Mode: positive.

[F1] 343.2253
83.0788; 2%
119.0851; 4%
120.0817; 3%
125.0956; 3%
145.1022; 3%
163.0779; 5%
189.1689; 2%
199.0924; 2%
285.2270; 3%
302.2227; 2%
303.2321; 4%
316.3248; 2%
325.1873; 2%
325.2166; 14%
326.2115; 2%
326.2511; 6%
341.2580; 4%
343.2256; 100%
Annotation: Low-mass fragments fit 145.1022 C11H13+, 120.0817 C8H10N+, 119.0851 C9H11+. No formula scored well. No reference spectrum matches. Elutes at 7.6 min.

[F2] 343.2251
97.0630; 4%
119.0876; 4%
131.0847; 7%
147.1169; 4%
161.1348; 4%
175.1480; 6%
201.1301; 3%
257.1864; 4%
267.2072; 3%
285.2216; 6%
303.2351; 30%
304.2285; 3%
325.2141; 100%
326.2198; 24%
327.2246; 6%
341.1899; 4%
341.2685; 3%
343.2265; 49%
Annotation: Ion C20H32NaO3+, likely [M+Na]+ of C20H32O3; structure open. Class: Prenol lipids. Elutes at 7.8 min.
Fragment ions: 175.1480: C13H19+; 285.2216: C20H29O+; 325.2141: C20H30NaO2+

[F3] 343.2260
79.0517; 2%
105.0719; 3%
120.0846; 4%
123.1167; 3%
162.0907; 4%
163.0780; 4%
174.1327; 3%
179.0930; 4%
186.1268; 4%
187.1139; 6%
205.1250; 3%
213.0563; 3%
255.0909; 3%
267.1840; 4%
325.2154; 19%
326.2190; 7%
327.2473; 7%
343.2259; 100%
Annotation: Precursor loses H2O to 325.2154. Low-mass fragments fit 123.1167 C9H15+. No formula scored well. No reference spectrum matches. Elutes at 7.5 min.

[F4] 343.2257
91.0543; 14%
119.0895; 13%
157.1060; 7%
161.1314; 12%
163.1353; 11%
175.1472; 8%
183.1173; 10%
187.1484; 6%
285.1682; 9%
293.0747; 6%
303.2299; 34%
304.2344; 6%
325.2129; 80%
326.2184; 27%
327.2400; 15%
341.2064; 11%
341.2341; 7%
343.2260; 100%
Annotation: Ion formula probably C20H32NaO3+. Elutes at 7.8 min.
Fragment ions: 91.0543: C7H7+; 183.1173: C14H15+; 187.1484: C14H19+; 325.2129: C20H30NaO2+; 343.2260: C20H32NaO3+ (precursor)

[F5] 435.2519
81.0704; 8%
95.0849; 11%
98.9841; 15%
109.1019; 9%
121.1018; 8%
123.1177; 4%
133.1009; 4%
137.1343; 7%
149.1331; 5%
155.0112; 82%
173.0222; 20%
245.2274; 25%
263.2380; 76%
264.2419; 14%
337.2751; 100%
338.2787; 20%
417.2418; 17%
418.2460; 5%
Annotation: Tentatively the lipid LPA 18:2 (C21H39O7P, [M+H]+). Elutes at 7.7 min.
Fragment ions: 81.0704: C6H9+; 95.0849: C7H11+; 98.9841: H4O4P+; 109.1019: C8H13+; 121.1018: C9H13+; 123.1177: C9H15+; 133.1009: C10H13+; 149.1331: C11H17+; 155.0112: C3H8O5P+; 173.0222: C3H10O6P+; 245.2274: C18H29+; 263.2380: C18H31O+; 337.2751: C21H37O3+; 417.2418: C21H38O6P+

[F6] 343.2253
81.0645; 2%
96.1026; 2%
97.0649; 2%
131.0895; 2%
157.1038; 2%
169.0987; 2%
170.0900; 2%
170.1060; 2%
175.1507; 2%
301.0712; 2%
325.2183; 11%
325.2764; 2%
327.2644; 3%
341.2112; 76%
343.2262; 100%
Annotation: Ion formula probably C20H32NaO3+. Elutes at 7.7 min.

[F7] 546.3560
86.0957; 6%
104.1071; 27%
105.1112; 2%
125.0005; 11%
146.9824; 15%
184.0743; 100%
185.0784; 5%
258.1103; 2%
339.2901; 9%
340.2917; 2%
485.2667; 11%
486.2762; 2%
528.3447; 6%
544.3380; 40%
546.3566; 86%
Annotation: Likely the lipid LPC 20:3 (C28H52NO7P, [M+H]+). Elutes at 7.4 min.
Fragment ions: 86.0957: C5H12N+; 104.1071: C5H14NO+; 125.0005: C2H6O4P+; 184.0743: C5H15NO4P+; 339.2901: C21H39O3+; 528.3447: C28H51NO6P+; 546.3566: C28H53NO7P+ (precursor)

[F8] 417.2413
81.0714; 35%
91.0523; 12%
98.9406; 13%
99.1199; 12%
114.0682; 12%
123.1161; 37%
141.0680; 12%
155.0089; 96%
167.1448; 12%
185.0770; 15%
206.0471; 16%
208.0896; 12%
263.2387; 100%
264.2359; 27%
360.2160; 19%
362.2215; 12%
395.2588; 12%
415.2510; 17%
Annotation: Ion formula probably C21H38O6P+. A better scan would help confirm this. Elutes at 7.7 min.

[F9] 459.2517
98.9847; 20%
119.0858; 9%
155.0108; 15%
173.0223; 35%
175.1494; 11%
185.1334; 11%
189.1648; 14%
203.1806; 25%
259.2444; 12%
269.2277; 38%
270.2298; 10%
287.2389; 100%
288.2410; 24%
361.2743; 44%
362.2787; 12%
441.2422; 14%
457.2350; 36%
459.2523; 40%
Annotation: Tentatively the lipid LPA 20:4 (C23H39O7P, [M+H]+). Elutes at 7.7 min.
Fragment ions: 98.9847: H4O4P+; 119.0858: C9H11+; 155.0108: C3H8O5P+; 173.0223: C3H10O6P+; 175.1494: C13H19+; 185.1334: C14H17+; 189.1648: C14H21+; 203.1806: C15H23+; 269.2277: C20H29+; 287.2389: C20H31O+; 361.2743: C23H37O3+; 441.2422: C23H38O6P+; 459.2523: C23H40O7P+ (precursor)

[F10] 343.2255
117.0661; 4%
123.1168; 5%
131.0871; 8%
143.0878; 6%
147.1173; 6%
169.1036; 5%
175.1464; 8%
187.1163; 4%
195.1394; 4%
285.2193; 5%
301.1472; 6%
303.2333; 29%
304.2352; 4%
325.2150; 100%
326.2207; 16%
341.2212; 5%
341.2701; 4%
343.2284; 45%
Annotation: Ion C20H32NaO3+, likely [M+Na]+ of C20H32O3; structure open. Class: Prenol lipids. Elutes at 7.8 min.
Fragment ions: 123.1168: C9H15+; 147.1173: C11H15+; 195.1394: C12H19O2+; 285.2193: C18H30NaO+; 303.2333: C20H31O2+; 325.2150: C20H30NaO2+

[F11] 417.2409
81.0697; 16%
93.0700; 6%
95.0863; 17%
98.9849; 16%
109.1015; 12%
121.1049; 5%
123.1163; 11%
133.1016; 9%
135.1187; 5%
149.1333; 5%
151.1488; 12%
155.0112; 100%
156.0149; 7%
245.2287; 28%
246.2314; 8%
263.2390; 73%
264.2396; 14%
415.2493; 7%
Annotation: Ion formula probably C21H38O6P+. Elutes at 7.6 min.
Possible structures for C21H37O6P [M+H]+ (probability): CPA(18:2(9Z,12Z)/0:0), CCCCCC=CCC=CCCCCCCCC(=O)OCC1COP(=O)(O)O1: 0.25; other: 0.75
Fragment ions: 81.0697: C6H9+; 93.0700: C7H9+; 95.0863: C7H11+; 98.9849: H4O4P+; 109.1015: C8H13+; 123.1163: C9H15+; 133.1016: C10H13+; 149.1333: C11H17+; 151.1488: C11H19+; 155.0112: C3H8O5P+; 263.2390: C18H31O+

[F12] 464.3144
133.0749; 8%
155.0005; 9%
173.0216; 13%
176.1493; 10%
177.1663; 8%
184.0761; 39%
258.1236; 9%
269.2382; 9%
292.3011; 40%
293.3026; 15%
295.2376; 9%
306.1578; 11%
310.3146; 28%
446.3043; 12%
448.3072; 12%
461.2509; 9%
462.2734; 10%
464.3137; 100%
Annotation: Composition C23H47NO6P+; not identified further. A better scan would help confirm this. Elutes at 7.8 min.

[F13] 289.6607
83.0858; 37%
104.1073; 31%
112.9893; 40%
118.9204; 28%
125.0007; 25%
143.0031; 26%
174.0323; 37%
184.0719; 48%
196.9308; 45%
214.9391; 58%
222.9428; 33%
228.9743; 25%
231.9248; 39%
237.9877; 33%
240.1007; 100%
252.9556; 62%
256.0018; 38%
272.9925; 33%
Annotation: Low-mass fragments fit 83.0858 C6H11+. No formula scored well. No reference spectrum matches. Elutes at 7.6 min.

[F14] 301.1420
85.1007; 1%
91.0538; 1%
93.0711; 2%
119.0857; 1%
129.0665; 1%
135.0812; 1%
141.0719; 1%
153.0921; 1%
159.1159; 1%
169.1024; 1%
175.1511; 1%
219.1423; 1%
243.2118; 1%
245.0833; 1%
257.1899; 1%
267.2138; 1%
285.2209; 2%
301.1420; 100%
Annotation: Ion formula probably C16H22NaO4+. Elutes at 7.9 min.

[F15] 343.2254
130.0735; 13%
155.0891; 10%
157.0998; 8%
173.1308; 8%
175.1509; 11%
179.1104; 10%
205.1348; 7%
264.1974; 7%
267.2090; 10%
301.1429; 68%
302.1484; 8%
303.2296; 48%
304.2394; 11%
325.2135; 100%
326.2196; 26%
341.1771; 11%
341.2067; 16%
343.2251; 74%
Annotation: Ion C20H32NaO3+, likely [M+Na]+ of C20H32O3; structure open. Elutes at 7.9 min.
Fragment ions: 325.2135: C20H30NaO2+; 343.2251: C20H32NaO3+ (precursor)

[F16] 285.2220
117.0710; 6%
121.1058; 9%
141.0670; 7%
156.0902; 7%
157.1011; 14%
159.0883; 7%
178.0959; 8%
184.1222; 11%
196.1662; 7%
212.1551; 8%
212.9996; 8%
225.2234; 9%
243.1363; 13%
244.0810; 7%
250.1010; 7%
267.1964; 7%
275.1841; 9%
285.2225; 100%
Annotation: Ion formula probably C20H29O+. Elutes at 7.9 min.

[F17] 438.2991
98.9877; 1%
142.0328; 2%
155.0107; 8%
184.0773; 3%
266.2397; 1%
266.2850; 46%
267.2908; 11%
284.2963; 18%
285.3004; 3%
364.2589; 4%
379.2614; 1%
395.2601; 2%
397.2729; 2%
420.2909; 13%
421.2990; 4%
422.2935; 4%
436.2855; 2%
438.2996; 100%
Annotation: Likely the lipid LPE O-16:1 (C21H44NO6P, [M+H]+). Elutes at 7.5 min.
Fragment ions: 155.0107: C3H8O5P+; 266.2850: C18H36N+; 284.2963: C18H38NO+; 397.2729: C19H42O6P+; 420.2909: C21H43NO5P+; 438.2996: C21H45NO6P+ (precursor)

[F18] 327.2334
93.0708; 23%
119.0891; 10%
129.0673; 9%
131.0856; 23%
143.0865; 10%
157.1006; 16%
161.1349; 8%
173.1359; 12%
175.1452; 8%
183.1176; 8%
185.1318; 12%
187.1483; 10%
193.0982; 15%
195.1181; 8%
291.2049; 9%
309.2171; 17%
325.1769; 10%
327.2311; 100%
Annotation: Composition C22H31O2+; not identified further. Elutes at 7.5 min.

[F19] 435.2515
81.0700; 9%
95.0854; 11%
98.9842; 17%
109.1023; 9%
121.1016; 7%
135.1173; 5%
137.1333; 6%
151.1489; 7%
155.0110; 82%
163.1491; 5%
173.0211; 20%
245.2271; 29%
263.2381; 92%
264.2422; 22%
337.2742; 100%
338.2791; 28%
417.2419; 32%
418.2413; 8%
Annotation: Tentatively the lipid LPA 18:2 (C21H39O7P, [M+H]+). Elutes at 7.6 min.
Fragment ions: 81.0700: C6H9+; 95.0854: C7H11+; 98.9842: H4O4P+; 109.1023: C8H13+; 121.1016: C9H13+; 135.1173: C10H15+; 137.1333: C10H17+; 151.1489: C11H19+; 155.0110: C3H8O5P+; 163.1491: C12H19+; 173.0211: C3H10O6P+; 245.2271: C18H29+; 263.2381: C18H31O+; 337.2742: C21H37O3+; 417.2419: C21H38O6P+

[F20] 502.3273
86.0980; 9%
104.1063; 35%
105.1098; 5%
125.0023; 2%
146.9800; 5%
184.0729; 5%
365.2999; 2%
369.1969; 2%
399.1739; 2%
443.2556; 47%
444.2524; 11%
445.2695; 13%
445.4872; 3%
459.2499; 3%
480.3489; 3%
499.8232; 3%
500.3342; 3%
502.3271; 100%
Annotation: Tentatively the lipid LPC O-16:1 (C24H50NO6P, [M+Na]+). A better scan would help confirm this. Elutes at 7.6 min.
Fragment ions: 104.1063: C5H14NO+; 443.2556: C21H41NaO6P+; 445.2695: C21H43NaO6P+; 502.3271: C24H50NNaO6P+ (precursor)

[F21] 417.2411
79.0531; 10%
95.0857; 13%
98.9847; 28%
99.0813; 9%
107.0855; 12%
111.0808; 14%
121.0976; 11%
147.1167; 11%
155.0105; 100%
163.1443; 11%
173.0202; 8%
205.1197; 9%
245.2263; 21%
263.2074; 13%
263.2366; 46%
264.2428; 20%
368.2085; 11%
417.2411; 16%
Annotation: Ion formula probably C21H38O6P+. Elutes at 7.7 min.
Possible structures for C21H37O6P [M+H]+ (probability): CPA(18:2(9Z,12Z)/0:0), CCCCCC=CCC=CCCCCCCCC(=O)OCC1COP(=O)(O)O1: 0.30; other: 0.70
Fragment ions: 95.0857: C7H11+; 98.9847: H4O4P+; 99.0813: C6H11O+; 107.0855: C8H11+; 111.0808: C7H11O+; 147.1167: C11H15+; 155.0105: C3H8O5P+; 245.2263: C18H29+; 263.2366: C18H31O+; 417.2411: C21H38O6P+ (precursor)

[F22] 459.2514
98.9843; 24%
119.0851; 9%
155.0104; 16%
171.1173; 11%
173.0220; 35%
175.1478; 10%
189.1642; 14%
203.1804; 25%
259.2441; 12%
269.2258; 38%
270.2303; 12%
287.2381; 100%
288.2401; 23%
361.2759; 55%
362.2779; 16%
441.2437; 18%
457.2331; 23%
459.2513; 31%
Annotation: Tentatively the lipid LPA 20:4 (C23H39O7P, [M+H]+). Elutes at 7.7 min.
Fragment ions: 98.9843: H4O4P+; 119.0851: C9H11+; 155.0104: C3H8O5P+; 171.1173: C13H15+; 173.0220: C3H10O6P+; 175.1478: C13H19+; 189.1642: C14H21+; 203.1804: C15H23+; 259.2441: C19H31+; 269.2258: C20H29+; 287.2381: C20H31O+; 361.2759: C23H37O3+; 441.2437: C23H38O6P+; 459.2513: C23H40O7P+ (precursor)

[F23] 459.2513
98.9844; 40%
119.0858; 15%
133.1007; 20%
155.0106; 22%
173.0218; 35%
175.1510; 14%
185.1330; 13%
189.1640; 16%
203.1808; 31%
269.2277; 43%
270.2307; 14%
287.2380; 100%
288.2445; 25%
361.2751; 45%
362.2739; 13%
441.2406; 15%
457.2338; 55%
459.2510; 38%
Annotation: Tentatively the lipid LPA 20:4 (C23H39O7P, [M+H]+). Elutes at 7.6 min.
Fragment ions: 98.9844: H4O4P+; 119.0858: C9H11+; 133.1007: C10H13+; 155.0106: C3H8O5P+; 173.0218: C3H10O6P+; 185.1330: C14H17+; 189.1640: C14H21+; 203.1808: C15H23+; 269.2277: C20H29+; 287.2380: C20H31O+; 288.2445: C20H32O+•; 361.2751: C23H37O3+; 441.2406: C23H38O6P+; 459.2510: C23H40O7P+ (precursor)

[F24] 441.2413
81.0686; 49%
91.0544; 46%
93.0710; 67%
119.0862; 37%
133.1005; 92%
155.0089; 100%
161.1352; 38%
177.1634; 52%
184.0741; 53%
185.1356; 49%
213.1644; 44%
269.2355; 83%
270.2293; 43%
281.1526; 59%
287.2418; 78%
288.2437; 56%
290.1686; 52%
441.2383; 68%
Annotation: Low-mass fragments fit 119.0862 C9H11+, 93.0710 C7H9+, 91.0544 C7H7+. No formula scored well. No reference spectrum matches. Elutes at 7.7 min.

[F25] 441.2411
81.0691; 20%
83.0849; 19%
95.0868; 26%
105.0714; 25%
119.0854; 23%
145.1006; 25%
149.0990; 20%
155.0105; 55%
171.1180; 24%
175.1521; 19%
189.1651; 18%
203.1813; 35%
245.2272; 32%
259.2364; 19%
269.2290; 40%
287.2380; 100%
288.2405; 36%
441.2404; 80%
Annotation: Ion formula probably C23H38O6P+. This ion alone may not settle the call. Elutes at 7.7 min.
Fragment ions: 83.0849: C6H11+; 95.0868: C7H11+; 119.0854: C9H11+; 145.1006: C11H13+; 155.0105: C3H8O5P+; 171.1180: C13H15+; 189.1651: C14H21+; 245.2272: C18H29+; 287.2380: C20H31O+; 441.2404: C23H38O6P+ (precursor)

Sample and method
Source: Homo sapiens
Acquired on: maXis 4G
Preparation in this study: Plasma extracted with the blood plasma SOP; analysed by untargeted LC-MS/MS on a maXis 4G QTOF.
Material: blood plasma
Clinical group: healthy
Dataset: Nobel twin study blood plasma
Repository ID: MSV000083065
